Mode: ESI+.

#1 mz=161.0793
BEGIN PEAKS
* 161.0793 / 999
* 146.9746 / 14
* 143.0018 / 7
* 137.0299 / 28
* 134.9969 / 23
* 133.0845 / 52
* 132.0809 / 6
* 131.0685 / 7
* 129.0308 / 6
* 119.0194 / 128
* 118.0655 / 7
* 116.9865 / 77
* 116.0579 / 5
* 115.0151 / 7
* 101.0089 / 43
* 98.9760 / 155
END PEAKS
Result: Ion formula probably C10H10NO+. What was isolated is the M+1 isotope of that ion. Eluted at 2.3 min.

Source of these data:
Organism: Pseudomonas baetica
Mass spectrometer: Q Exactive
Preparation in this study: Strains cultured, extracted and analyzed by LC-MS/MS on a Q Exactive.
Sample metadata: strain: 04-6(1)
Data set: Tiny Earth JGI strains Batch 1
Tags: Tiny Earth, JGI, Antibiotic Discovery
